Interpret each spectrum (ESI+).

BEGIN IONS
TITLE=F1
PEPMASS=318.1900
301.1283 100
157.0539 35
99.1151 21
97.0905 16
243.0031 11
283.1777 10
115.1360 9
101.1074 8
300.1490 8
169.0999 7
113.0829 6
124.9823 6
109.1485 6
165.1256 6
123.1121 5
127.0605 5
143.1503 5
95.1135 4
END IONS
The ion is C15H28NO6+. A better scan would help confirm this. Much of the strong signal is not assigned to this ion. RT = 871 s

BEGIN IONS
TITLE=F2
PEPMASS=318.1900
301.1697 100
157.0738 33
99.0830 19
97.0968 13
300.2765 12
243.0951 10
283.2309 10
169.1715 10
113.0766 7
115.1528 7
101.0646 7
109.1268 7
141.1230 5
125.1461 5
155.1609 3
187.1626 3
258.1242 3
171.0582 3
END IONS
The ion is C15H28NO6+. A better scan would help confirm this. Much of the strong signal is not assigned to this ion. RT = 675 s

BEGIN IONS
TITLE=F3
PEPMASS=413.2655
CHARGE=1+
301.1409 100 C16H22NaO4+ loss of C8H16
395.2950 23
353.2858 11
394.3358 7
325.2400 7
170.9312 6
185.1043 5
189.0766 5
313.3051 5
339.2745 5
355.3531 4
223.1628 4
283.1590 4
396.2173 4
111.1264 3
377.2296 3
367.3414 3
299.3380 3
END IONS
Ion formula probably C24H38NaO4+. Class: Benzene and substituted derivatives. Estimated probability 0.60. RT = 1502 s

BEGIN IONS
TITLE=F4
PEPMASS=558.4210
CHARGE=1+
133.0861 100 C6H13O3+
177.1123 31 C8H17O4+
117.0911 11 C6H13O2+
215.2010 9 C13H27O2+
221.1385 5 C10H21O5+
171.1747 4 C11H23O+
127.1482 4 C9H19+
259.2268 4
131.0706 4
415.2549 2
135.1015 2
END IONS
[M+NH4]+ of C27H56O10; best candidate, uncertain: CCCCCCCCCOCCOCCOCCOCCOCCOCCOCCOCCOCCO. Class: Organooxygen compounds. Estimated probability 0.62. RT = 313 s.
Chance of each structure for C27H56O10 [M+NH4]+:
CCCCCCCCCOCCOCCOCCOCCOCCOCCOCCOCCOCCO, p=62%
not listed, p=38%

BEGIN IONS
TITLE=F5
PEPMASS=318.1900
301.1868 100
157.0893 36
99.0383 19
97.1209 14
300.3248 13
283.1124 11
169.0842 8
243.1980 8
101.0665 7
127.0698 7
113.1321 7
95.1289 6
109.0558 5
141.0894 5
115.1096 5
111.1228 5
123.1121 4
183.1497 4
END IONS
The ion is C15H28NO6+. A better scan would help confirm this. RT = 623 s

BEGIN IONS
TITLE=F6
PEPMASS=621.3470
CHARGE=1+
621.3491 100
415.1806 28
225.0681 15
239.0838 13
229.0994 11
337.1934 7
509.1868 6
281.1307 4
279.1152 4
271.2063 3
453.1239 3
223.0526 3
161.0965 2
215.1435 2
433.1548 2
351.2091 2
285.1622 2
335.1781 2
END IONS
Tentative formulas, best first: C34H55O6P2+ (score 0.56, explains 84%). If right, neutral C34H54O6P2, [M+H]+. Under C34H55O6P2+: fragments: 415.1806 C20H33O5P2+, 351.2091 C20H32O3P+, 337.1934 C19H30O3P+, 335.1781 C19H28O3P+, 285.1622 C15H26O3P+, 281.1307 C15H22O3P+, 279.1152 C15H20O3P+, 271.2063 C19H27O+, 239.0838 C12H16O3P+, 229.0994 C11H18O3P+, 225.0681 C11H14O3P+, 223.0526 C11H12O3P+, 215.1435 C15H19O+, 161.0965 C11H13O+. RT = 880 s

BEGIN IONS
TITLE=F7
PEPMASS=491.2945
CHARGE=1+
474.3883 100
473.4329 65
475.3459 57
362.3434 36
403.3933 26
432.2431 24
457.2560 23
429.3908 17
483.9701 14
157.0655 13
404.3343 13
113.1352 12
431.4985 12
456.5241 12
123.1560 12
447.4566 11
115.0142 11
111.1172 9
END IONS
Small ions: 111.1172 C8H15+. RT = 429 s

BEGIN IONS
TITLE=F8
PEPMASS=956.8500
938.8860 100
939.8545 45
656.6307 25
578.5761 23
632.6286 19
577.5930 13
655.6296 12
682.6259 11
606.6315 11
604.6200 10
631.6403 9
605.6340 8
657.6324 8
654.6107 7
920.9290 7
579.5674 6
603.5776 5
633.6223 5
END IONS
Ion formula probably C61H112NO6+. What was isolated is the M+2 isotope of that ion. RT = 1716 s

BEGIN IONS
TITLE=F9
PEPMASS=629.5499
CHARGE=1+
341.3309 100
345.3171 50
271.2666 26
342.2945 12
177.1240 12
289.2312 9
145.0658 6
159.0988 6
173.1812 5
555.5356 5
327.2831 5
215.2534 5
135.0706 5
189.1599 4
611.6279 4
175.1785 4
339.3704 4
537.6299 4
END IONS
Ion formula probably C41H73O4+. RT = 1096 s

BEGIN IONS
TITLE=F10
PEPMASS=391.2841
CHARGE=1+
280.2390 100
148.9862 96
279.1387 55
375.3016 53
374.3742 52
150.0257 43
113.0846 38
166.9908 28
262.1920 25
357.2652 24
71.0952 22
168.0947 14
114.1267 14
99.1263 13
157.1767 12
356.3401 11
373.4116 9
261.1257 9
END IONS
Ion formula probably C24H39O4+. Much of the strong signal is not assigned to this ion. RT = 901 s

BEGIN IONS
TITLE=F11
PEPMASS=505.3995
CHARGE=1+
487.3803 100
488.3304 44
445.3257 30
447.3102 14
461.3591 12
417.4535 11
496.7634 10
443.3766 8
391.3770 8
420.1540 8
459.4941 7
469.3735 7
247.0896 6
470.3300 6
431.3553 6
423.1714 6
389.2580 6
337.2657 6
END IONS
Ion formula probably C30H53N2O4+. A better scan would help confirm this. Much of the strong signal is not assigned to this ion. RT = 1979 s

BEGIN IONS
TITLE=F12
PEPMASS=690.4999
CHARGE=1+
133.0862 100 C6H13O3+
177.1124 29 C8H17O4+
117.0912 16 C6H13O2+
215.2009 6 C13H27O2+
131.0705 6 C6H11O3+
127.1485 4 C9H19+
171.1746 4 C11H23O+
221.1388 3
175.0968 3
259.2265 3
135.1018 2
161.1175 2
END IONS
[M+NH4]+ of C33H68O13; best candidate, uncertain: CCCCCCCCCOCCOCCOCCOCCOCCOCCOCCOCCOCCOCCOCCOCCO. Estimated probability 0.68. RT = 301 s.
Chance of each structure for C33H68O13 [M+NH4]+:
CCCCCCCCCOCCOCCOCCOCCOCCOCCOCCOCCOCCOCCOCCOCCO, p=68%
not listed, p=32%

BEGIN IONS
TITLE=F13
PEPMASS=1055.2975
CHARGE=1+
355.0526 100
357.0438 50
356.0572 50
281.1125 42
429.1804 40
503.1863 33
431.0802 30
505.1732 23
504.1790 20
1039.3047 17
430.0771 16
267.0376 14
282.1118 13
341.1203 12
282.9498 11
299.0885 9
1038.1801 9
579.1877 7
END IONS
Reads as siloxane background ion. A better scan would help confirm this. Estimated probability 0.93. RT = 1514 s

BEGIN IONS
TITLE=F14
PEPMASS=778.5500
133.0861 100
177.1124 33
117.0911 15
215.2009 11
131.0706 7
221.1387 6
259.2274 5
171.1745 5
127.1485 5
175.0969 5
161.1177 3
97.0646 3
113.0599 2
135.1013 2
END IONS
Small ions: 171.1745 C11H23O+, 133.0861 C6H13O3+, 131.0706 C6H11O3+, 127.1485 C9H19+, 117.0911 C6H13O2+. Commonly read as 133.0861 (polyethylene glycol unit), though other structures fit. RT = 295 s

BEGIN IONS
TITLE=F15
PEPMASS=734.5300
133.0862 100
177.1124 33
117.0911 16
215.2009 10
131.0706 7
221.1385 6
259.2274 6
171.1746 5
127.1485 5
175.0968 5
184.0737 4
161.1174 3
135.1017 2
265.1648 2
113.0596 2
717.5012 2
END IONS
Small ions: 171.1746 C11H23O+, 133.0862 C6H13O3+, 131.0706 C6H11O3+, 117.0911 C6H13O2+. Commonly read as 133.0862 (polyethylene glycol unit), though other structures fit. Tentative formulas, best first: C39H77NO9P+ (score 0.22, explains 97%). RT = 298 s

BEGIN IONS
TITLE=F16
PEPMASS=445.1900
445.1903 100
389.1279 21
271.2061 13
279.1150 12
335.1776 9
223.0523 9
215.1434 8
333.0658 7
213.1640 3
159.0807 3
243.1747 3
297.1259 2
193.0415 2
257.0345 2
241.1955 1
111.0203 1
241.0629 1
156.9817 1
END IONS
Neutral losses: C4H8 to 389.1279. Tentative formulas, best first: C21H35O6P2+ (score 0.25, explains 100%). RT = 433 s

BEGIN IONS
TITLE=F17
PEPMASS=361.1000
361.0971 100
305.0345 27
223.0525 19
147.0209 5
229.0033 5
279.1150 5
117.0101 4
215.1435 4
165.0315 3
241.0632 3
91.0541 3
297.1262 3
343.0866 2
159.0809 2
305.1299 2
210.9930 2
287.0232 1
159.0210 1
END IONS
Probably not a sample metabolite as such: calcium adduct ion, CaC17H21O6+. Estimated probability 0.58. RT = 776 s

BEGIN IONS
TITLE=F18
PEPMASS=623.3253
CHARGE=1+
117.0101 100
417.1597 96 C19H31O6P2+
361.0970 60 C15H23O6P2+
353.1885 30 C19H30O4P+
387.1493 25 C18H29O5P2+
147.0209 20 C5H8O3P+
165.0314 18 C5H10O4P+
215.0835 18 C10H16O3P+
371.1988 17
331.0867 16 C14H21O5P2+
323.1777 15 C18H28O3P+
159.0209 12 C6H8O3P+
215.1434 11 C15H19O+
211.0524 10 C10H12O3P+
623.3269 9 precursor
305.0345 8 C11H15O6P2+
229.0030 8 C5H11O6P2+
315.1365 7
END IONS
Ion formula probably C33H53O7P2+. This ion alone may not settle the call. Estimated probability 0.89. RT = 1232 s

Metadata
Species: Homo sapiens
Mass spectrometer: LTQ Orbitrap Velos
Sample: extract: chloroform/methanol lipid phase (MPLEx); material: hepatocarcinoma cell line cells; method: lipidomics LC-MS/MS positive mode, LTQ Orbitrap Velos; treatment: mock infection (no virus); time: 0 h
Project: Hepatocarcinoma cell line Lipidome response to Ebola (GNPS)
